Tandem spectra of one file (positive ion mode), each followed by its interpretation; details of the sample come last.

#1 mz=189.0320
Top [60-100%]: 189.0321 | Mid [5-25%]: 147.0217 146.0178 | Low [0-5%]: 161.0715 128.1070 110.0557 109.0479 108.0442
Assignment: Mass differences fit C2H2O to 147.0217. Fragments with one fitting formula: 108.0442 C6H6NO+. Eluted at 9.7 min.

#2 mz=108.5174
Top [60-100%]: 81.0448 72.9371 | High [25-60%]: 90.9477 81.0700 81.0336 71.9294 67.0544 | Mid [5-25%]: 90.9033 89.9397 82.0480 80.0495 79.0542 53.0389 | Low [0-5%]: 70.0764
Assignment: No confident match or formula. Eluted at 3.8 min.

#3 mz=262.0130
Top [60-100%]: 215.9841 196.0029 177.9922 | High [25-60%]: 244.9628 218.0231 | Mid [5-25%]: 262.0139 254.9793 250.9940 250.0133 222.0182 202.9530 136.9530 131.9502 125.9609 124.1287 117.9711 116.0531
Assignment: Mass differences fit CO2 to 218.0231. Candidate ion formulas, none certain: C7H8N3O6S+ 0.09. Eluted at 7.7 min.

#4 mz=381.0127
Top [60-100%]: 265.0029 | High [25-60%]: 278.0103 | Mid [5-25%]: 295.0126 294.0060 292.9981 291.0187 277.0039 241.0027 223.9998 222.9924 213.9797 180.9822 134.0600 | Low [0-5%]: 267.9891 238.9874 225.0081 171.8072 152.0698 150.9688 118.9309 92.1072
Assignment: Reads as iron adduct ion (FeC14H15NO8+). Confidence 0.73. Eluted at 7.1 min.

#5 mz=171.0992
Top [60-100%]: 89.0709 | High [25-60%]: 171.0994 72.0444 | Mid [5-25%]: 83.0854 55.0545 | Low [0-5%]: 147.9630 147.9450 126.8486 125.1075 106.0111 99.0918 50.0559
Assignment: Unassigned. Eluted at 7.9 min.

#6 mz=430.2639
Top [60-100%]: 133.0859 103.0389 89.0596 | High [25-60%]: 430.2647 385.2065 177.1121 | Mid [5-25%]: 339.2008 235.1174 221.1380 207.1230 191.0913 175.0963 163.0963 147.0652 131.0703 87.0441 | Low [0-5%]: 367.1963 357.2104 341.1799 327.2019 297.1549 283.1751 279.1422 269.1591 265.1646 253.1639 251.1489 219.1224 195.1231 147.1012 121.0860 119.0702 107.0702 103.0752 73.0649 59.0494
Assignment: Tentatively CCOC(=O)COCCOCCOCCOCCOCCOCCOCCO (C18H36O10, [M+NH4]+). Likely class: Carboxylic acids and derivatives. Confidence 0.67. Eluted at 9.2 min.
Chance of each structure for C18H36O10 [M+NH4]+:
  CCOC(=O)COCCOCCOCCOCCOCCOCCOCCO 0.67
  COC(=O)CCOCCOCCOCCOCCOCCOCCOCCO 0.05
  not listed 0.28
Peak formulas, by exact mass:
  87.0441 C4H7O2+
  89.0596 C4H9O2+
  103.0389 C4H7O3+
  131.0703 C6H11O3+
  133.0859 C6H13O3+
  147.0652 C6H11O4+
  163.0963 C7H15O4+
  175.0963 C8H15O4+
  177.1121 C8H17O4+
  191.0913 C8H15O5+
  207.1230 C9H19O5+
  221.1380 C10H21O5+
  235.1174 C10H19O6+
  339.2008 C15H31O8+
  367.1963 C16H31O9+
  385.2065 C16H33O10+
  430.2647 C18H40NO10+ (precursor)

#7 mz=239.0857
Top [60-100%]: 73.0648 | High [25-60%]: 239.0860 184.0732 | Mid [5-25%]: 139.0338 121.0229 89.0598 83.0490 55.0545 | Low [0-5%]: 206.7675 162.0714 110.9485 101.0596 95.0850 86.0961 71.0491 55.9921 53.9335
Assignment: Fragments with one fitting formula: 83.0490 C5H7O+, 73.0648 C4H9O+, 55.0545 C4H7+. Eluted at 10.4 min.

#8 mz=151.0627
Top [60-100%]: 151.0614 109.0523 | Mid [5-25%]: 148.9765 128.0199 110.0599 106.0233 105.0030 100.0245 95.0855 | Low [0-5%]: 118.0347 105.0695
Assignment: Mass differences fit C2H2O to 109.0523. Fragments with one fitting formula: 110.0599 C6H8NO+. Eluted at 7.6 min.

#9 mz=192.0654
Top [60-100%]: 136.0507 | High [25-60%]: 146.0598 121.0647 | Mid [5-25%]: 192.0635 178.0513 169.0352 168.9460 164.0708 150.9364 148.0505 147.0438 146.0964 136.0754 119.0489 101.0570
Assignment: Best ion formula, uncertain: C10H10NO3+. Eluted at 8.4 min.

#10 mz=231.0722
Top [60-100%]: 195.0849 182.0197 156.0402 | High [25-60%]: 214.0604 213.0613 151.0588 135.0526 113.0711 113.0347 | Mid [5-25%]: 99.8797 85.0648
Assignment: Ion formula C7H11N4O5+; adduct and structure open. This ion alone may not settle the call. Confidence 0.96. Eluted at 7.8 min.
Peak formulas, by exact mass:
  85.0648 C5H9O+
  113.0347 C4H5N2O2+
  113.0711 C5H9N2O+
  156.0402 C5H6N3O3+
  182.0197 C6H4N3O4+
  213.0613 C7H9N4O4+

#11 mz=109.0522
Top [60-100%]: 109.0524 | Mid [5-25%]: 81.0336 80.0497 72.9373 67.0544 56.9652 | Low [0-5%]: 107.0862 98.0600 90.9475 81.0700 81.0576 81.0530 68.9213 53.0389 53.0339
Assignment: Mass differences fit CO to 81.0576. Fragments with one fitting formula: 81.0336 C5H5O+, 80.0497 C5H6N+, 67.0544 C5H7+, 53.0389 C4H5+. Eluted at 7.1 min.

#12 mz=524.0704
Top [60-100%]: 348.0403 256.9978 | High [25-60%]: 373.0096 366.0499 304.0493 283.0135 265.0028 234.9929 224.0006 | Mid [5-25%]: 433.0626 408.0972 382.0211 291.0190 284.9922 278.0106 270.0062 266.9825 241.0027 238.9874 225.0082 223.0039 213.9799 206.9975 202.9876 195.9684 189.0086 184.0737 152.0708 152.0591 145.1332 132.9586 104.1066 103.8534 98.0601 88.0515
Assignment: Fragments with one fitting formula: 152.0708 C8H10NO2+, 145.1332 C7H17N2O+, 104.1066 C5H14NO+, 98.0601 C5H8NO+. Eluted at 7.1 min.

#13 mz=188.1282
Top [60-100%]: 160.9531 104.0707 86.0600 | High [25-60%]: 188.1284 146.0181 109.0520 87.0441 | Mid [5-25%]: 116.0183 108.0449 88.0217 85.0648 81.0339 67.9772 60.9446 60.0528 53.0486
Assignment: Best ion formula, uncertain: C9H18NO3+. A better scan would help confirm this. Confidence 0.78. Eluted at 7.9 min.
Peak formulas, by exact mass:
  81.0339 C5H5O+
  85.0648 C5H9O+
  86.0600 C4H8NO+
  87.0441 C4H7O2+
  104.0707 C4H10NO2+
  108.0449 C6H6NO+
  109.0520 C6H7NO+•
  188.1284 C9H18NO3+ (precursor)

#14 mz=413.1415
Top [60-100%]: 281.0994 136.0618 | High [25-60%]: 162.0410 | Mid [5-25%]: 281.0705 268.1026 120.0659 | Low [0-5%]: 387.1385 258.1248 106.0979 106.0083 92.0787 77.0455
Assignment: [M+H]+ of C15H20N6O8, probably N6-Threonylcarbamoyladenosine, CC(O)C(NC(=O)Nc1ncnc2c1ncn2C1OC(CO)C(O)C1O)C(=O)O. Likely class: Purine nucleosides. Confidence 0.75. Eluted at 8.2 min.
Chance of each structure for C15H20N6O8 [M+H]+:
  N6-Threonylcarbamoyladenosine, CC(O)C(NC(=O)Nc1ncnc2c1ncn2C1OC(CO)C(O)C1O)C(=O)O 0.75
  not listed 0.25
Peak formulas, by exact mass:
  120.0659 C4H10NO3+ (*NC(C(=O)O)C(C)O)
  136.0618 C5H6N5+ protonated adenine
  162.0410 C6H4N5O+
  268.1026 C9H18NO8+
  281.0994 C10H13N6O4+ (*n1cnc2c(NC(=O)NC(C(=O)O)C(C)O)ncnc21)

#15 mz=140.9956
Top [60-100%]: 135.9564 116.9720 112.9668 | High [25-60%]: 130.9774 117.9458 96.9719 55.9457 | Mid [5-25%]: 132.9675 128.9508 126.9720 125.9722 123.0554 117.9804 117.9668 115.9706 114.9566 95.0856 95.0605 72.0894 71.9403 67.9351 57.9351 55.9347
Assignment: Likely inorganic or metal-containing ion. Confidence 0.80. Eluted at 4.9 min.

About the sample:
Source: Homo sapiens
Run details: material: serum; method: LC-MS/MS positive, data-dependent MS2 setting IE1
Data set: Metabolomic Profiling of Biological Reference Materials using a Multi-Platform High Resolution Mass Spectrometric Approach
